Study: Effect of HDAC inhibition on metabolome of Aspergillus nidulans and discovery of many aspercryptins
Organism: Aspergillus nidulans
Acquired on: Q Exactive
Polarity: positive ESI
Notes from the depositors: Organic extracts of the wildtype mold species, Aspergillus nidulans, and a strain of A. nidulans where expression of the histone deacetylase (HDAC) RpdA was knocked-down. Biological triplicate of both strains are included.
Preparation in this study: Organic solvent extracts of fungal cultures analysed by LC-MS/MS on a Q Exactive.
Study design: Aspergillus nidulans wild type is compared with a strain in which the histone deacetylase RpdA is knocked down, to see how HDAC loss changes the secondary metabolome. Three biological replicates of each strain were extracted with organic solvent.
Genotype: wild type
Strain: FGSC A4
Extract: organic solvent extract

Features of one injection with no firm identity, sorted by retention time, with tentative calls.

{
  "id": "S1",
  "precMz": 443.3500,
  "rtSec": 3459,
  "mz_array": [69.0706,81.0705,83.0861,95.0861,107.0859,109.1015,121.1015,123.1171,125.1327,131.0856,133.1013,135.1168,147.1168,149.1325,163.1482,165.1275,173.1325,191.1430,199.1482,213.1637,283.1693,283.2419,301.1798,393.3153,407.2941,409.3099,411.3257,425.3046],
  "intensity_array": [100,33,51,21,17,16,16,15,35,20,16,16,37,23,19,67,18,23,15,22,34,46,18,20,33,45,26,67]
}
Best ion formula, uncertain: C29H47O3+. This scan alone may not settle the call. Estimated probability 0.62.

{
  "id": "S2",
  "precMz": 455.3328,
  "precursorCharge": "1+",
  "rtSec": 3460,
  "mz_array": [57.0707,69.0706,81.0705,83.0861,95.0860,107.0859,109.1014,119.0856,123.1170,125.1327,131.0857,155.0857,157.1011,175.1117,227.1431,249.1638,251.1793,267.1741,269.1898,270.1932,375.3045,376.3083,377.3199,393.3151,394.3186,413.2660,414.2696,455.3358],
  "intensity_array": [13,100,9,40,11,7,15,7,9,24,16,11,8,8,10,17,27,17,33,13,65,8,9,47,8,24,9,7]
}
Tentative formulas, best first: C33H43O+, score 0.27. By mass alone: 155.0857 C12H11+, 131.0857 C10H11+, 125.1327 C9H17+, 109.1014 C8H13+, 95.0860 C7H11+, 83.0861 C6H11+, 69.0706 C5H9+, 57.0707 C4H9+.

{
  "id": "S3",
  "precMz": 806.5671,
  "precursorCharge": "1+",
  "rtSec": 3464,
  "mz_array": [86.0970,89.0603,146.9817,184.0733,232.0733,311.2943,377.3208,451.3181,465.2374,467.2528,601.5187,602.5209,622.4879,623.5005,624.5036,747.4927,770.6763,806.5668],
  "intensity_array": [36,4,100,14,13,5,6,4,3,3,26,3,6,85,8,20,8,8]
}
Best ion formula, uncertain: C44H82NNaO8P+. Class: Glycerophospholipids. Estimated probability 0.63.

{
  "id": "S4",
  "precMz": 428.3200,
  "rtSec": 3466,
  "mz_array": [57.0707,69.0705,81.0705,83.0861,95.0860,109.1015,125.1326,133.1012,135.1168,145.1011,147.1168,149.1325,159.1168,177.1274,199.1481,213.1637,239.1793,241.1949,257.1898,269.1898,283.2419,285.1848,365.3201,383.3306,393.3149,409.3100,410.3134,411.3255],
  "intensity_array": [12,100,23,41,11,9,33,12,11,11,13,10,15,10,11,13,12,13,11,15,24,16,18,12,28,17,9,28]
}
Tentative formulas, best first: C24H46NO3S+, score 0.75. The first would be C24H45NO3S as [M+H]+. By mass alone: 159.1168 C12H15+, 147.1168 C11H15+, 133.1012 C10H13+, 125.1326 C9H17+, 83.0861 C6H11+, 81.0705 C6H9+, 69.0705 C5H9+, 57.0707 C4H9+.

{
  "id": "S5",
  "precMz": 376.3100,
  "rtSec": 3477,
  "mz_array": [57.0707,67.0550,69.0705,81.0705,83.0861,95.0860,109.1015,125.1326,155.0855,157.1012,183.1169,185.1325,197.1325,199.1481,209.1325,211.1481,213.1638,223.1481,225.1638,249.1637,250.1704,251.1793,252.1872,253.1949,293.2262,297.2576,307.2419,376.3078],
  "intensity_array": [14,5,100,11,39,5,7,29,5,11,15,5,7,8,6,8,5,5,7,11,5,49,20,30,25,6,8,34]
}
By mass alone: 157.1012 C12H13+, 125.1326 C9H17+, 109.1015 C8H13+, 95.0860 C7H11+, 83.0861 C6H11+, 81.0705 C6H9+, 69.0705 C5H9+, 57.0707 C4H9+.

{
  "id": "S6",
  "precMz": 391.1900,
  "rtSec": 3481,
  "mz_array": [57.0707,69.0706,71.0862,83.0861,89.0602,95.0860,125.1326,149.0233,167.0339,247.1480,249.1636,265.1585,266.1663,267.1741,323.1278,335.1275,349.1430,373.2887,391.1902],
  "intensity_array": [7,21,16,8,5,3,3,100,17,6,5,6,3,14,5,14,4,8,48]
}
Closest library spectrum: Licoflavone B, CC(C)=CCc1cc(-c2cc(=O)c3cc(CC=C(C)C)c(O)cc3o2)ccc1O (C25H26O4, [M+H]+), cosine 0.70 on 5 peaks; too weak to name it. Tentative formulas, best first: C25H27O4+, score 0.77. Losses from the precursor: C4H8 to 335.1275. By mass alone: 83.0861 C6H11+, 71.0862 C5H11+, 69.0706 C5H9+, 57.0707 C4H9+.

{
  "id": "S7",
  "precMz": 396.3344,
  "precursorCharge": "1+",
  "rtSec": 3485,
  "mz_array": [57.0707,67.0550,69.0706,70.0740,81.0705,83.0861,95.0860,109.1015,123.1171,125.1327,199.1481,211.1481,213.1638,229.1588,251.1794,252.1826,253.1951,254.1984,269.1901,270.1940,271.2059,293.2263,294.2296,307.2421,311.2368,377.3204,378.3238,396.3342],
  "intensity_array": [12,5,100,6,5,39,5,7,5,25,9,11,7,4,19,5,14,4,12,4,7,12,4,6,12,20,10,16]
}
By mass alone: 125.1327 C9H17+, 109.1015 C8H13+, 83.0861 C6H11+, 81.0705 C6H9+, 69.0706 C5H9+, 57.0707 C4H9+.

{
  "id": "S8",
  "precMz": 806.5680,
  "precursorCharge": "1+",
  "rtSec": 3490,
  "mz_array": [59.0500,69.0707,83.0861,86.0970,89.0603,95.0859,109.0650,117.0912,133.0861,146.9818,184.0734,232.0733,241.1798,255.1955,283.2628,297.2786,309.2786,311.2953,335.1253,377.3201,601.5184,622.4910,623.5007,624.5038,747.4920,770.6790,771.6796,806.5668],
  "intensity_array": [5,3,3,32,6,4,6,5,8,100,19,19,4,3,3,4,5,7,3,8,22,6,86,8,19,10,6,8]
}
Best ion formula, uncertain: C44H82NNaO8P+. Class: Glycerophospholipids. Estimated probability 0.63.

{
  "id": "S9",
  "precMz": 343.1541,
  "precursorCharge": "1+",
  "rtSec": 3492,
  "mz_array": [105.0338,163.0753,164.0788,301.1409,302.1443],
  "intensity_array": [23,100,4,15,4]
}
[M+H]+ of C20H22O5; probably Di(propylene glycol) dibenzoate, CC(COCC(C)OC(=O)c1ccccc1)OC(=O)c1ccccc1 or a near isomer. Class: Benzene and substituted derivatives. Estimated probability 0.89.
Chance of each structure for C20H22O5 [M+H]+: 0.34 Di(propylene glycol) dibenzoate, CC(COCC(C)OC(=O)c1ccccc1)OC(=O)c1ccccc1; 0.09 2-(2-benzoyloxypropoxy)propyl benzoate, CC(COC(=O)c1ccccc1)OCC(C)OC(=O)c1ccccc1; 0.08 3-(3-benzoyloxypropoxy)propyl benzoate, O=C(OCCCOCCCOC(=O)c1ccccc1)c1ccccc1; 0.08 2-(1-benzoyloxypropan-2-yloxy)propyl benzoate, CC(COC(=O)c1ccccc1)OC(C)COC(=O)c1ccccc1; 0.41 something else

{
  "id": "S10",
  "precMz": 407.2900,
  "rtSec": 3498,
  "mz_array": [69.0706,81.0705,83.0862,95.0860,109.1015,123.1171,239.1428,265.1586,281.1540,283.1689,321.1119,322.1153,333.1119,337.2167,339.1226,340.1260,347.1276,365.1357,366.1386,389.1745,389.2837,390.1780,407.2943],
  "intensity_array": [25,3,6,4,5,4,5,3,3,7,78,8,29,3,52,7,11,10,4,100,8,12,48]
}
By mass alone: 83.0862 C6H11+, 69.0706 C5H9+.

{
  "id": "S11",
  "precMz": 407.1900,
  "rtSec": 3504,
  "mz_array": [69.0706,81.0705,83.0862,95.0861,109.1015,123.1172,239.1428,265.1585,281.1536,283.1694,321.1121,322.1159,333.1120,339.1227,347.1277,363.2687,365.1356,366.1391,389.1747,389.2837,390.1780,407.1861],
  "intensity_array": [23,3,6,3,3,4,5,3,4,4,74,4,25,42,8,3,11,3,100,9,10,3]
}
By mass alone: 83.0862 C6H11+, 69.0706 C5H9+.

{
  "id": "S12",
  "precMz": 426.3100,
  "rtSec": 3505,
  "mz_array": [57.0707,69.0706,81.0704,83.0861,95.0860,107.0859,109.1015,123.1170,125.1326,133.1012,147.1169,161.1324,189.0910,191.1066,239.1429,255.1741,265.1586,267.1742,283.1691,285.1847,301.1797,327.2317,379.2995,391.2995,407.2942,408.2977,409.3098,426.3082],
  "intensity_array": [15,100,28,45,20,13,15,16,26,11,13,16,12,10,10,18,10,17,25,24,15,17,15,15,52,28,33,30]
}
Tentative formulas, best first: C26H40N3O2+, score 0.59. The first would be C26H39N3O2 as [M+H]+. By mass alone: 161.1324 C12H17+, 125.1326 C9H17+, 123.1170 C9H15+, 95.0860 C7H11+, 83.0861 C6H11+, 81.0704 C6H9+, 69.0706 C5H9+, 57.0707 C4H9+.

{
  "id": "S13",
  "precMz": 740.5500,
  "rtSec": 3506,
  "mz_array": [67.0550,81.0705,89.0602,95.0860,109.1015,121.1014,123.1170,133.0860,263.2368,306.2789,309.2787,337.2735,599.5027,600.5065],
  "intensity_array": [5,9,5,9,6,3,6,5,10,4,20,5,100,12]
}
Best ion formula, uncertain: C38H78NO12+. This scan alone may not settle the call. Some main peaks are unassigned, so the spectrum may be mixed.

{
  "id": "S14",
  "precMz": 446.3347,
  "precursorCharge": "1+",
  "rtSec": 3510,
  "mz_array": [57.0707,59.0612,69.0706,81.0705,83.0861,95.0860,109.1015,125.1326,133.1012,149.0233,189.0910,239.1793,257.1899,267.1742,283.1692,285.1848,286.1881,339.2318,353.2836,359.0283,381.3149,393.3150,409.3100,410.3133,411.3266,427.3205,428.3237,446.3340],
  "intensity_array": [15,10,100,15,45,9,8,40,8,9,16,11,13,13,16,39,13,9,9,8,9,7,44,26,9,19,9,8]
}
Losses from the precursor: 2 H2O to 410.3133. By mass alone: 125.1326 C9H17+, 109.1015 C8H13+, 95.0860 C7H11+, 83.0861 C6H11+, 81.0705 C6H9+, 69.0706 C5H9+, 59.0612 C2H7N2+, 57.0707 C4H9+.

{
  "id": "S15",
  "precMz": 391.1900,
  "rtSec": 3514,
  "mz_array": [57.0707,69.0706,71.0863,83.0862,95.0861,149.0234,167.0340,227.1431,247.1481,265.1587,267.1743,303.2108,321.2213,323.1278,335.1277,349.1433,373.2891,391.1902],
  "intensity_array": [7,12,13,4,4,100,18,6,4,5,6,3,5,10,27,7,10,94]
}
Best ion formula, uncertain: C25H27O4+. Estimated probability 0.75.

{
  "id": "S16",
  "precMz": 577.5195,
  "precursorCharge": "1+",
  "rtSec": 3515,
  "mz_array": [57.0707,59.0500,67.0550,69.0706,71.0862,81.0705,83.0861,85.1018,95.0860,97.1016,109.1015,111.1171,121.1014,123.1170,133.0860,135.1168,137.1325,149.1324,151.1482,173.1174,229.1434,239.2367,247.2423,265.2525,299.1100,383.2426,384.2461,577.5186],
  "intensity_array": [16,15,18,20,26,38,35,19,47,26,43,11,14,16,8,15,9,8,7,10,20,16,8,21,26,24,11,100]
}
Likely formula C37H70O5 ([M+H-H2O]+, ion C37H69O4+). Class: Glycerolipids. Estimated probability 0.93.

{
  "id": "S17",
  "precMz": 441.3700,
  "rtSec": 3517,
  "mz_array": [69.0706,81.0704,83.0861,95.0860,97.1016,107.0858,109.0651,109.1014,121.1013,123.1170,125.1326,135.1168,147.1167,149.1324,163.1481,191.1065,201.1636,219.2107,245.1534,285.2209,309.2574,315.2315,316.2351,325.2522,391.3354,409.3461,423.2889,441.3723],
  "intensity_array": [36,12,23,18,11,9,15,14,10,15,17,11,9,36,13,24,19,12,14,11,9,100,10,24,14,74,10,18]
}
Losses from the precursor: CH4O to 409.3461. By mass alone: 149.1324 C11H17+, 125.1326 C9H17+, 123.1170 C9H15+, 109.1014 C8H13+, 109.0651 C7H9O+, 95.0860 C7H11+, 83.0861 C6H11+, 69.0706 C5H9+.

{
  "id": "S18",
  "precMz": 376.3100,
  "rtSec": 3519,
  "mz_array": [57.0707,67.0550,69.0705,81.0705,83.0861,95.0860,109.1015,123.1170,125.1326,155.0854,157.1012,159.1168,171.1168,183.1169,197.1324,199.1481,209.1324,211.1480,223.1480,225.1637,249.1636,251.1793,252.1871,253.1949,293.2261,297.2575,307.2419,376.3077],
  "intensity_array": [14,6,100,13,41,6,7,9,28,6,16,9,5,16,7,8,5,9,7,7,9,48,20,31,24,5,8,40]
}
By mass alone: 159.1168 C12H15+, 157.1012 C12H13+, 125.1326 C9H17+, 123.1170 C9H15+, 83.0861 C6H11+, 81.0705 C6H9+, 69.0705 C5H9+, 57.0707 C4H9+.

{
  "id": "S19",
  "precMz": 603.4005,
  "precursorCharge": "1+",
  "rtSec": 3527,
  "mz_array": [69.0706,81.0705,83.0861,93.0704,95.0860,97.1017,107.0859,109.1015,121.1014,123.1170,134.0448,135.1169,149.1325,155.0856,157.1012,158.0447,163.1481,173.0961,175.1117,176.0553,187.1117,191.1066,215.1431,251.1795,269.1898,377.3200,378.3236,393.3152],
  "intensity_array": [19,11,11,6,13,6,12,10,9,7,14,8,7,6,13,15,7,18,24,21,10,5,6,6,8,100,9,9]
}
Tentative formulas, best first: C34H55N2O7+, score 0.53. By mass alone: 157.1012 C12H13+, 121.1014 C9H13+, 109.1015 C8H13+, 107.0859 C8H11+, 95.0860 C7H11+, 83.0861 C6H11+, 81.0705 C6H9+, 69.0706 C5H9+.
